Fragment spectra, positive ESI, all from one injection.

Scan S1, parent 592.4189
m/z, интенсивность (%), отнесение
97.0299, 2, C5H5O2+
128.1080, 2, C7H14NO+
135.1180, 2, C10H15+
140.1444, 1, C9H18N+
145.0509, 2, C6H9O4+
145.1042, 4, 
147.1175, 2, C11H15+
159.1160, 2, C12H15+
161.1337, 4, C12H17+
207.0637, 1, 
255.2122, 8, C19H27+
416.3453, 2, 
436.2777, 1, 
574.4095, 8, C34H56NO6+ (loss of H2O)
575.4101, 3, 
576.4129, 1, 
590.3994, 1, 
592.4188, 100, precursor
C34H58NO7+; most likely C34H57NO7 as [M+H]+. No structure assigned. This scan alone may not settle the call. (p = 0.85). tR 219 s.
Chance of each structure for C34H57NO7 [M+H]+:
- 0.15 CC1CCC2(OC3CC4C5CCC6CC(OC7OC(CO)C(O)C(O)C7O)CCC6(C)C5CCC4(C)C3C2C)N(C)C1 (in silico)
- 0.85 other

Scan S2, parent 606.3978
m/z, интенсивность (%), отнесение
101.0251, 7, C4H5O3+
124.1172, 7, 
147.1161, 6, C11H15+
161.1323, 13, C12H17+
163.0377, 8, 
177.0550, 5, C10H9O3+
255.2099, 32, C19H27+
256.2137, 11, 
273.2184, 8, 
416.3517, 5, C27H46NO2+
463.2675, 5, C26H39O7+
588.3969, 6, C34H54NO7+ (loss of H2O)
589.3978, 6, 
606.3978, 100, precursor
C34H56NO8+; most likely C34H55NO8 as [M+H]+. No structure assigned. (p = 0.72). tR 222 s.
Chance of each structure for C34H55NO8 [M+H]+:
- 0.13 COC(=O)C1OC(OC2CCC3(C)C(CCC4C3CCC3(C)C4CC4OC5(CCC(C)CN5)C(C)C43)C2)C(O)C(O)C1O (in silico)
- 0.87 other

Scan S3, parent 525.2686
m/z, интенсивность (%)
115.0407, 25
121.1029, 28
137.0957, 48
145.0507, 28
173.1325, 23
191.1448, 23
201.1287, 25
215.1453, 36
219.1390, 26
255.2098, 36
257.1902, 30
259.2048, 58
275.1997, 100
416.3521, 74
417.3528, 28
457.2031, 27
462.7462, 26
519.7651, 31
Fragments with one fitting formula: 121.1029 C9H13+. tR 223 s.

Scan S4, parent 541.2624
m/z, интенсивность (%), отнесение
121.1011, 10, C9H13+
137.0968, 12, C9H13O+
149.0967, 11, C10H13O+
153.0918, 16, C9H13O2+
161.0951, 9, 
163.1122, 9, C11H15O+
167.1067, 14, C10H15O2+
173.1337, 14, C13H17+
187.1494, 9, C14H19+
191.1434, 14, C13H19O+
201.1268, 10, C14H17O+
219.1387, 10, C14H19O2+
229.1947, 9, C17H25+
257.1901, 18, C18H25O+
275.2006, 100, C18H27O2+
276.2022, 15, 
293.2108, 73, C18H29O3+
294.2135, 16, 
C27H41O11+; most likely C27H40O11 as [M+H]+. No structure assigned. (p = 0.78). tR 227 s.

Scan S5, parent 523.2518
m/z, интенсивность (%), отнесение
107.0854, 6, C8H11+
121.1021, 15, C9H13+
133.1029, 8, C10H13+
137.0976, 44, C9H13O+
163.1111, 8, C11H15O+
163.1492, 7, C12H19+
173.1323, 12, C13H17+
191.1445, 17, C13H19O+
201.1278, 8, C14H17O+
215.1437, 14, C15H19O+
217.1567, 13, 
219.1384, 17, C14H19O2+
229.1917, 6, 
257.1890, 16, C18H25O+
259.2069, 10, C18H27O+
275.2008, 100, C18H27O2+
276.2029, 24, 
416.3554, 8, 
Best ion formula, uncertain: C27H39O10+. (p = 0.65). tR 227 s.
Chance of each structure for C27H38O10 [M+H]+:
- 0.12 CC(C=CC1=C(C)C(=O)CCC1(C)C)=CC=CC(C)OC1OC(COC(=O)CC(=O)O)C(O)C(O)C1O (in silico)
- 0.88 other

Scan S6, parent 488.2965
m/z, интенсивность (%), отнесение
337.2464, 4, 
338.2506, 2, C23H32NO+
412.2828, 6, 
413.2727, 9, C26H37O4+ (loss of H6NNaO2)
470.2879, 7, C26H41NNaO5+ (loss of H2O)
471.2863, 3, 
488.2974, 100, precursor
Tentatively glycocholic acid, CC(CCC(=O)NCC(=O)O)C1CCC2C3C(O)CC4CC(O)CCC4(C)C3CC(O)C12C (C26H43NO6, [M+Na]+). (p = 0.58). tR 248 s.
Chance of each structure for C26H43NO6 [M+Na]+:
- 0.58 glycocholic acid, CC(CCC(=O)NCC(=O)O)C1CCC2C3C(O)CC4CC(O)CCC4(C)C3CC(O)C12C
- 0.04 CC(CCC(=O)NCC(=O)O)C1CCC2C3CC(O)C4CC(O)CCC4(C)C3CC(O)C12C
- 0.38 other

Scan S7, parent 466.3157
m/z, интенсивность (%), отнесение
158.0811, 15, C7H12NO3+
159.1178, 7, C12H15+
199.1468, 12, 
201.1642, 6, C15H21+
209.1335, 13, C16H17+
211.1483, 7, C16H19+
213.1631, 18, C16H21+
227.1430, 25, C16H19O+
227.1787, 8, C17H23+
241.1944, 8, C18H25+
319.2408, 29, C24H31+
320.2433, 10, 
337.2524, 72, C24H33O+
338.2554, 15, 
412.2832, 100, 
413.2860, 31, 
414.2901, 7, 
430.2925, 15, 
Tentatively glycocholic acid, CC(CCC(=O)NCC(=O)O)C1CCC2C3C(O)CC4CC(O)CCC4(C)C3CC(O)C12C (C26H43NO6, [M+H]+). (p = 0.69). tR 250 s.
Chance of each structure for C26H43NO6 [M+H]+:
- 0.69 glycocholic acid, CC(CCC(=O)NCC(=O)O)C1CCC2C3C(O)CC4CC(O)CCC4(C)C3CC(O)C12C
- 0.06 CC(CCC(=O)NCC(=O)O)C1CCC2C3(O)CCC4CC(O)CCC4(C)C3CC(O)C12C
- 0.25 other

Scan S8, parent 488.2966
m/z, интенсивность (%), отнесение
412.2762, 5, 
470.2851, 10, C26H41NNaO5+ (loss of H2O)
488.2982, 100, precursor
[M+Na]+ of C26H43NO6; probably glycocholic acid, CC(CCC(=O)NCC(=O)O)C1CCC2C3C(O)CC4CC(O)CCC4(C)C3CC(O)C12C or a near isomer. Likely class: Steroids and steroid derivatives. This scan alone may not settle the call. (p = 0.76). tR 250 s.
Chance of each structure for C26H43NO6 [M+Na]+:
- 0.29 glycocholic acid, CC(CCC(=O)NCC(=O)O)C1CCC2C3C(O)CC4CC(O)CCC4(C)C3CC(O)C12C
- 0.12 glycohyocholic acid, CC(CCC(=O)NCC(=O)O)C1CCC2C3C(O)C(O)C4CC(O)CCC4(C)C3CCC12C
- 0.12 CC(CCC(=O)NCC(=O)O)C1CCC2C3CC(O)C4CC(O)CCC4(C)C3CC(O)C12C
- 0.06 CC(CCC(=O)NCC(=O)O)C1CCC2C3(O)CCC4CC(O)CCC4(C)C3CC(O)C12C
- 0.41 other

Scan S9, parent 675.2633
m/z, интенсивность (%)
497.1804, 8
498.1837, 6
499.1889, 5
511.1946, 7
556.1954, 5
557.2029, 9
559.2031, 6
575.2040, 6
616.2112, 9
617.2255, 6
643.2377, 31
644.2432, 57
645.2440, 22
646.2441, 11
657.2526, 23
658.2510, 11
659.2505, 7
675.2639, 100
Mass differences fit H2O to 657.2526, CH4O to 643.2377. tR 290 s.

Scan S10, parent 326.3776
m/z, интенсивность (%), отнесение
186.2217, 13, C12H28N+
187.2215, 5, 
326.3777, 100, precursor
Didecyl-dimethylammonium, CCCCCCCCCC[N+](C)(C)CCCCCCCCCC or a close isomer (C22H48N, [M]+). (p = 0.96). tR 388 s.
Chance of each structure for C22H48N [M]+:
- 0.96 Didecyl-dimethylammonium, CCCCCCCCCC[N+](C)(C)CCCCCCCCCC
- 0.04 other

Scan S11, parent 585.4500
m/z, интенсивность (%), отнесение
107.0858, 22, C8H11+
109.1024, 27, C8H13+
133.1016, 26, C10H13+
135.1176, 29, C10H15+
145.1024, 16, C11H13+
147.1174, 29, C11H15+
149.1334, 15, C11H17+
159.1180, 20, C12H15+
173.1334, 16, C13H17+
187.1490, 13, C14H19+
215.1773, 18, 
231.1755, 17, C16H23O+
259.2051, 16, C18H27O+
261.2213, 17, C18H29O+
307.2255, 20, C19H31O3+
335.2575, 16, C21H35O3+
567.4382, 18, C37H59O4+ (loss of H2O)
585.4496, 100, precursor
Best ion formula, uncertain: C37H61O5+. tR 508 s.

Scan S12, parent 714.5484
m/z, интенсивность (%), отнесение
91.0579, 4, 
233.2262, 7, C17H29+
245.2285, 10, C18H29+
250.2523, 18, C17H32N+
251.2603, 5, 
254.2529, 5, 
262.2533, 100, C18H32N+
263.2574, 17, 
272.2611, 7, C16H34NO2+
273.2623, 5, 
280.2646, 13, C18H34NO+
505.4724, 5, 
516.4762, 11, 
517.4813, 4, 
518.4868, 4, 
534.4838, 10, 
535.4882, 5, 
696.5399, 6, C40H74NO8+ (loss of H2O)
Tentatively the lipid HexCer 34:2;O3 (C40H75NO9, [M+H]+). (p = 0.52). tR 521 s.

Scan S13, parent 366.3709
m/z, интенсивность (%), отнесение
284.2952, 100, C18H38NO+ (loss of C6H10)
285.2991, 21, 
286.3007, 6, 
366.3718, 66, precursor
[M+H]+ of C24H47NO; a weak lead is N-cyclohexyloctadecanamide, CCCCCCCCCCCCCCCCCC(=O)NC1CCCCC1 or something close to it. (p = 0.66). tR 535 s.
Chance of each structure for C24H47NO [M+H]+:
- 0.66 N-cyclohexyloctadecanamide, CCCCCCCCCCCCCCCCCC(=O)NC1CCCCC1
- 0.34 other

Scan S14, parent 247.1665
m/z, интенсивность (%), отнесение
107.0615, 6, C6H7N2+
124.0877, 100, C6H10N3+
125.0881, 6, 
148.0875, 22, C8H10N3+ (loss of C4H9N3)
149.0895, 6, 
165.1139, 20, C8H13N4+ (loss of C4H6N2)
189.1159, 16, 
206.1357, 4, 
Best ion formula, uncertain: C12H19N6+. (p = 0.74). tR 536 s.

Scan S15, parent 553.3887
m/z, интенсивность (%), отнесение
263.1992, 8, 
312.1761, 3, 
313.1804, 100, C15H30NaO3S+
314.1833, 22, 
315.1788, 8, 
553.3875, 56, precursor
C30H58NaO5S+; most likely C30H58O5S as [M+Na]+. No structure assigned. (p = 0.71). tR 559 s.
Chance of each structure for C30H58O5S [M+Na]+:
- 0.37 Didodecyl 3,3'-sulphinylbispropionate, CCCCCCCCCCCCOC(=O)CC[S+]([O-])CCC(=O)OCCCCCCCCCCCC
- 0.63 other

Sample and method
Organism or sample type: Solanum lycopersicum
MS platform: maXis
Material: petiole
Method: maXis QTOF, C18, positive mode
Data set: 3D Nightshade MaXis
Accession: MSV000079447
